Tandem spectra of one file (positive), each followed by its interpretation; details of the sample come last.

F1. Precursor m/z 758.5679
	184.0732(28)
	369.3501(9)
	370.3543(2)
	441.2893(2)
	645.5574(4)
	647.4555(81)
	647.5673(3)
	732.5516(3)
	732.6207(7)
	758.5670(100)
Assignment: Ion formula C42H81NO8P+; adduct and structure open. Elutes at 545 s.

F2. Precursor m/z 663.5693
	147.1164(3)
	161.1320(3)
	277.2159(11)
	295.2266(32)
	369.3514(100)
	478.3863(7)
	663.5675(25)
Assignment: Likely formula C45H74O3 ([M+H]+, ion C45H75O3+). Elutes at 577 s.
Candidates for C45H74O3 [M+H]+, with the chance of each: CCCCCc1oc(CCCCCCC(=O)OC2CCC3(C)C(=CCC4C3CCC3(C)C(C(C)CCCC(C)C)CCC43)C2)c(C)c1C, p=0.14; other, p=0.86
Fragment ions: 277.2159 C18H29O2+; 295.2266 C18H31O3+; 369.3514 C27H45+; 663.5675 C45H75O3+ (precursor)

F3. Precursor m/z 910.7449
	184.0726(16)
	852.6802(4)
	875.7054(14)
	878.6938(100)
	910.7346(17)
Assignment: Likely formula C57H96O7 ([M+NH4]+, ion C57H100NO7+). A better scan would help confirm this. Elutes at 529 s.
Fragment ions: 184.0726 C9H12O4+•; 875.7054 C57H95O6+ loss of H2O + NH3; 878.6938 C56H94O7+•

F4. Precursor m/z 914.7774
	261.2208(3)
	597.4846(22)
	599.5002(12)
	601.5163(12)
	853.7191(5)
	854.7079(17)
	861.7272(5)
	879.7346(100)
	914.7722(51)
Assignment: Ion formula C57H104NO7+; adduct and structure open. Elutes at 549 s.

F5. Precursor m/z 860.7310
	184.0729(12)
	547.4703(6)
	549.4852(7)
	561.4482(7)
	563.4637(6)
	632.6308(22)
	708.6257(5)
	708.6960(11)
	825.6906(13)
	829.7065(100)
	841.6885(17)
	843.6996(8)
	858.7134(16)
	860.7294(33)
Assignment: Ion formula C53H98NO7+; adduct and structure open. A better scan would help confirm this. Some main peaks are unassigned, so the spectrum may be mixed. Elutes at 540 s.

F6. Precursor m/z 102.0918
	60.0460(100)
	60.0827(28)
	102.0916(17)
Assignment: Best ion formula, uncertain: C5H12NO+. Some main peaks are unassigned, so the spectrum may be mixed. Elutes at 1149 s.

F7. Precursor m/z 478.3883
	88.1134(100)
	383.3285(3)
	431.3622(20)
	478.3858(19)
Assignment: Best ion formula, uncertain: C29H52NO4+. A better scan would help confirm this. Elutes at 678 s.

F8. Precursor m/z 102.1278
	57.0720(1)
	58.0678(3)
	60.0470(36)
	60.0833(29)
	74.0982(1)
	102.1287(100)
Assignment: Best ion formula, uncertain: C6H16N+. Elutes at 696 s.

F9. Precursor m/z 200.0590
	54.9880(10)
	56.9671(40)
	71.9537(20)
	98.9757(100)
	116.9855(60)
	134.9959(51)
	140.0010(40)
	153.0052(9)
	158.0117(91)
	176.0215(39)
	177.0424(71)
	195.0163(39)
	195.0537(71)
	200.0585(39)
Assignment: Probably not a sample metabolite as such: calcium adduct ion, CaC7H14NO3+. Elutes at 1087 s.

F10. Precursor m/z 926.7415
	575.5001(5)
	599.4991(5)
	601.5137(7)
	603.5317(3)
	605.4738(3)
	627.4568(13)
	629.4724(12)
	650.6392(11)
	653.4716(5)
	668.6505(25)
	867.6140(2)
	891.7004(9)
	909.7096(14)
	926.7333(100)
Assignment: Best ion formula, uncertain: C55H101NNaO8+. Another ion of the same compound would help confirm this. Elutes at 526 s.
Fragment ions: 601.5137 C37H70NaO4+; 627.4568 C37H64NaO6+; 650.6392 C42H84NO3+; 653.4716 C39H66NaO6+; 668.6505 C42H86NO4+; 909.7096 C55H98NaO8+ loss of NH3; 926.7333 C55H101NNaO8+ (precursor)

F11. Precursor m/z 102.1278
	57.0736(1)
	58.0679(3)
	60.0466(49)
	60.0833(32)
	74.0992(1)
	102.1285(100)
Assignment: Best ion formula, uncertain: C6H16N+. Elutes at 589 s.

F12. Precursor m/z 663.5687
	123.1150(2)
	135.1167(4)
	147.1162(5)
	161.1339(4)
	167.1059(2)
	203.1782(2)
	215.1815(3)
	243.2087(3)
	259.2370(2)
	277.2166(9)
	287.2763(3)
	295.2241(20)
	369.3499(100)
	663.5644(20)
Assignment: Likely formula C45H74O3 ([M+H]+, ion C45H75O3+). Elutes at 592 s.
Candidates for C45H74O3 [M+H]+, with the chance of each: CCCCCc1oc(CCCCCCC(=O)OC2CCC3(C)C(=CCC4C3CCC3(C)C(C(C)CCCC(C)C)CCC43)C2)c(C)c1C, p=0.14; other, p=0.86
Fragment ions: 147.1162 C11H15+; 277.2166 C18H29O2+; 369.3499 C27H45+; 663.5644 C45H75O3+ (precursor)

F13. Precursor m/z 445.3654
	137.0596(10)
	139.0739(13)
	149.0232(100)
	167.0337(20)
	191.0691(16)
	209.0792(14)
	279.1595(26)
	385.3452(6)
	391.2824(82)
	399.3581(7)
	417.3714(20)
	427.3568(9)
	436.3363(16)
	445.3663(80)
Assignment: Best ion formula, uncertain: C29H49O3+. Possibly formed in the source. Elutes at 697 s.

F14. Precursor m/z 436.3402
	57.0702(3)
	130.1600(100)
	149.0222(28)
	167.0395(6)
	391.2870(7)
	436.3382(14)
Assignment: Best ion formula, uncertain: C26H46NO4+. A better scan would help confirm this. Elutes at 577 s.

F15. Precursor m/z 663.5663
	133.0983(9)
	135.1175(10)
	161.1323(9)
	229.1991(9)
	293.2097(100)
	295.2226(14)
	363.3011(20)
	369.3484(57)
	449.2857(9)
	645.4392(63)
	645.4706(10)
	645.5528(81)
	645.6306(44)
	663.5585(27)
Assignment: By mass alone: 161.1323 C12H17+, 135.1175 C10H15+. Formula: undetermined. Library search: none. Elutes at 530 s.

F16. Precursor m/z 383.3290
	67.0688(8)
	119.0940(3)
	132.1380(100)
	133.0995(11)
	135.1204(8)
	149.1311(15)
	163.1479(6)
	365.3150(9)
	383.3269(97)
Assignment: By mass alone: 163.1479 C12H19+, 132.1380 C7H18NO+. Formula: undetermined. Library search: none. Elutes at 677 s.

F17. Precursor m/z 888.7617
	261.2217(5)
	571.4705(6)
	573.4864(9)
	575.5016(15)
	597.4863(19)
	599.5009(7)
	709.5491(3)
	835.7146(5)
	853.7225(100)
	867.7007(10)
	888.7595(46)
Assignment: Likely formula C55H98O7 ([M+NH4]+, ion C55H102NO7+). Class: Glycerolipids. Elutes at 543 s.
Fragment ions: 261.2217 C18H29O+; 571.4705 C37H63O4+; 573.4864 C37H65O4+; 575.5016 C37H67O4+; 599.5009 C39H67O4+; 835.7146 C55H95O5+ loss of 2 H2O + NH3; 853.7225 C55H97O6+ loss of H2O + NH3; 888.7595 C55H102NO7+ (precursor)

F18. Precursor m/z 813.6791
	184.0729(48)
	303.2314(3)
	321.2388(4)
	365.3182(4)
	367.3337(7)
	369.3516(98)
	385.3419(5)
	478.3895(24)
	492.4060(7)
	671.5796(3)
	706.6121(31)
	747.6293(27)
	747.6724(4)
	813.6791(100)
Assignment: Likely formula C47H93N2O6P ([M+H]+, ion C47H94N2O6P+). Elutes at 591 s.
Fragment ions: 184.0729 C5H15NO4P+; 367.3337 C27H43+; 369.3516 C27H45+; 385.3419 C22H45N2O3+; 747.6293 C46H86NO4P+•; 747.6724 C43H92N2O5P+ loss of C4H2O; 813.6791 C47H94N2O6P+ (precursor)

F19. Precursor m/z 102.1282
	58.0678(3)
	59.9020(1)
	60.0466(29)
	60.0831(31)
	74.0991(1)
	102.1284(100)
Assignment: Best ion formula, uncertain: C6H16N+. Possibly formed in the source. Elutes at 672 s.

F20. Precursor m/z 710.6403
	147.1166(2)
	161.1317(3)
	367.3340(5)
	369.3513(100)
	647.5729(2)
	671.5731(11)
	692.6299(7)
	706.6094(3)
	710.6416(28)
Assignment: Tentative formulas, best first: C47H84NO3+ (78% of fragment height). Assuming C47H84NO3+: peaks explained: 692.6299 C47H82NO2+, 369.3513 C27H45+, 367.3340 C27H43+. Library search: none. Elutes at 550 s.

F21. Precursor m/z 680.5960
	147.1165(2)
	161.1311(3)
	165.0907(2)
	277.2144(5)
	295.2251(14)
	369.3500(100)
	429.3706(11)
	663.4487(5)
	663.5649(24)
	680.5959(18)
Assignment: Tentatively CCCc1oc(CCCCCCCCC(=O)OC2CCC3(C)C(=CCC4C3CCC3(C)C(C(C)CCCC(C)C)CCC43)C2)c(C)c1C or a related isomer (C45H74O3, [M+NH4]+). Elutes at 584 s.
Candidates for C45H74O3 [M+NH4]+, with the chance of each: CCCCCc1oc(CCCCCCC(=O)OC2CCC3(C)C(=CCC4C3CCC3(C)C(C(C)CCCC(C)C)CCC43)C2)c(C)c1C, p=0.14; CCCc1oc(CCCCCCCCC(=O)OC2CCC3(C)C(=CCC4C3CCC3(C)C(C(C)CCCC(C)C)CCC43)C2)c(C)c1C, p=0.10; other, p=0.76
Fragment ions: 277.2144 C18H29O2+; 295.2251 C18H31O3+; 369.3500 C27H45+; 429.3706 C29H49O2+; 680.5959 C45H78NO3+ (precursor)

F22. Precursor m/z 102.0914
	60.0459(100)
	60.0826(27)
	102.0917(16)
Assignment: Best ion formula, uncertain: C5H12NO+. Some main peaks are unassigned, so the spectrum may be mixed. Elutes at 1138 s.

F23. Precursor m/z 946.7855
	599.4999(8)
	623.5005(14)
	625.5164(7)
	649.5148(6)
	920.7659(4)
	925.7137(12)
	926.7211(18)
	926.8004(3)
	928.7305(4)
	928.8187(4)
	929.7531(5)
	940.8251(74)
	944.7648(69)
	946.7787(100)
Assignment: Best ion formula, uncertain: C61H104NO6+. Elutes at 604 s.

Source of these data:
Sample origin: Homo sapiens
Study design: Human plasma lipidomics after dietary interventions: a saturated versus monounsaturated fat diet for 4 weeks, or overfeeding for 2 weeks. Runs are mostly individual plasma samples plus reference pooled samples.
Material: plasma
Dataset: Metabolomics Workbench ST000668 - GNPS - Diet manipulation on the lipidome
